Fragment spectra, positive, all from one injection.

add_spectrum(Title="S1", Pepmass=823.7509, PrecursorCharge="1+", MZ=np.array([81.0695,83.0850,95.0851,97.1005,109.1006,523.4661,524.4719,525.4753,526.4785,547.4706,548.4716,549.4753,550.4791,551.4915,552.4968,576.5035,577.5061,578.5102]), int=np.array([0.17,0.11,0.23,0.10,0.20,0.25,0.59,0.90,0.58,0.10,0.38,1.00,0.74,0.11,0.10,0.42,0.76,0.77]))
Ion formula probably C50H99N2O6+. Estimated probability 0.58. tR 882 s. Energy setting: 27.
Fragment ions: m/z 81.0695 C6H9+; m/z 83.0850 C6H11+; m/z 95.0851 C7H11+; m/z 97.1005 C7H13+; m/z 109.1006 C8H13+; m/z 523.4661 C33H63O4+; m/z 526.4785 C32H64NO4+; m/z 547.4706 C30H63N2O6+; m/z 549.4753 C30H65N2O6+; m/z 550.4791 C34H64NO4+; m/z 552.4968 C34H66NO4+; m/z 577.5061 C32H69N2O6+; m/z 578.5102 C36H68NO4+

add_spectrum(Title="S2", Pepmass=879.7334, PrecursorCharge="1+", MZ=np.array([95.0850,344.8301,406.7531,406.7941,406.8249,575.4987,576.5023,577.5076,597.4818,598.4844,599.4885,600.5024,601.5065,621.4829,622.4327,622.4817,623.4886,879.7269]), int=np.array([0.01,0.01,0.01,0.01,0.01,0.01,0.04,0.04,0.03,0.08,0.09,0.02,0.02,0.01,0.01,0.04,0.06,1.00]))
The ion is C55H100NaO6+. Likely class: Glycerolipids. This scan alone may not settle the call. Estimated probability 0.95. tR 882 s. Energy setting: 27.
Fragment ions: m/z 95.0850 C7H11+; m/z 577.5076 C35H70NaO4+; m/z 601.5065 C37H70NaO4+; m/z 621.4829 C39H66NaO4+; m/z 879.7269 C55H100NaO6+ precursor

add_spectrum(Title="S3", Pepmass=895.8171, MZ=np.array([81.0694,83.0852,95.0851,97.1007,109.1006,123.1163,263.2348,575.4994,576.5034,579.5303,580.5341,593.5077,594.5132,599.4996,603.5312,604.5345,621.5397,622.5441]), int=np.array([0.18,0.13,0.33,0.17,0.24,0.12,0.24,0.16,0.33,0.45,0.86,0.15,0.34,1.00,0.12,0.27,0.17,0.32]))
The ion is C55H108NO7+. What was isolated is the M+1 isotope of that ion. Estimated probability 0.91. tR 880 s. Energy setting: 27.

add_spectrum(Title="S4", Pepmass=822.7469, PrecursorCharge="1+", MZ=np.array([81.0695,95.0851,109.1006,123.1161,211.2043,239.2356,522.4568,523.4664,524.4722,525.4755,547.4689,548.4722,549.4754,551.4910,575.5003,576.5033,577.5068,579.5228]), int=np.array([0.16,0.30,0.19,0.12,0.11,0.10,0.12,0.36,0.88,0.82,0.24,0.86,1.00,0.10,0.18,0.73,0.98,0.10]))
Ion formula probably C51H98NO6+. What was isolated is the M+2 isotope of that ion. Estimated probability 0.68. tR 881 s. Energy setting: 27.

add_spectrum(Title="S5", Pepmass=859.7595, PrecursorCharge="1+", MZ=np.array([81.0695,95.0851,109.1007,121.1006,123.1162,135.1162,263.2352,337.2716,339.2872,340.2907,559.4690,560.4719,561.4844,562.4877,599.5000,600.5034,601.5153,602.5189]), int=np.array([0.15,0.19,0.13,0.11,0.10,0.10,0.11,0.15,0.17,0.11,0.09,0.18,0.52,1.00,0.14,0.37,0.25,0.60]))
Ion formula probably C54H100NO6+. tR 881 s. Energy setting: 27.

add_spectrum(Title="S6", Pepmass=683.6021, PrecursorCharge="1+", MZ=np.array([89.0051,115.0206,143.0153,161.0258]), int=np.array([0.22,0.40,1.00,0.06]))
Ion C42H83O4S+, likely [M+H]+ of C42H82O4S; structure open. Estimated probability 0.76. tR 883 s. Energy setting: 27.
Fragment ions: m/z 89.0051 C3H5OS+; m/z 115.0206 C5H7OS+; m/z 143.0153 C6H7O2S+; m/z 161.0258 C6H9O3S+
Candidates for C42H82O4S [M+H]+, with the chance of each: octadecyl 3-(3-octadecoxy-3-oxopropyl)sulfanylpropanoate, CCCCCCCCCCCCCCCCCCOC(=O)CCSCCC(=O)OCCCCCCCCCCCCCCCCCC: 0.45; CC(C)CCCCCCCCCCCCCCCOC(=O)CCSCCC(=O)OCCCCCCCCCCCCCCCC(C)C: 0.04; something else: 0.51

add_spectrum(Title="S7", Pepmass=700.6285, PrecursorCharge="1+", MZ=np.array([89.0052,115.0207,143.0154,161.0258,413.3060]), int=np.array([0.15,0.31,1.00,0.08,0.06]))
Ion formula probably C42H86NO4S+. Another ion of the same compound would help confirm this. Estimated probability 0.67. tR 882 s. Energy setting: 27.
Fragment ions: m/z 89.0052 C3H5OS+; m/z 115.0207 C5H7OS+; m/z 143.0154 C6H7O2S+; m/z 161.0258 C6H9O3S+

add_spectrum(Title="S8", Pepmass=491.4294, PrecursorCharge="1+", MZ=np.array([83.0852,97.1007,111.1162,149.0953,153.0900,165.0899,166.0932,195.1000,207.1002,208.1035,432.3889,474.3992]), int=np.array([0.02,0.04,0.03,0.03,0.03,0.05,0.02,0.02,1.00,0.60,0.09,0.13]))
[M+NH4]+ of C31H52O3: alpha-TOCHOPHERYL ACETATE, CC(=O)Oc1c(C)c(C)c2c(c1C)CCC(C)(CCCC(C)CCCC(C)CCCC(C)C)O2, or an isomer much like it. Likely class: Prenol lipids. What was isolated is the M+1 isotope of that ion. Estimated probability 0.93. tR 883 s. Energy setting: 27.

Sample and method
Organism or sample type: Helicoverpa armigera
Instrument: Thermo Fusion Tribrid Orbitrap
Treatment: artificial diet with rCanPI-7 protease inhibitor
Medium: artificial diet
Time: mid response (12-24 h)
Material: whole larvae
Method: positive mode
Sample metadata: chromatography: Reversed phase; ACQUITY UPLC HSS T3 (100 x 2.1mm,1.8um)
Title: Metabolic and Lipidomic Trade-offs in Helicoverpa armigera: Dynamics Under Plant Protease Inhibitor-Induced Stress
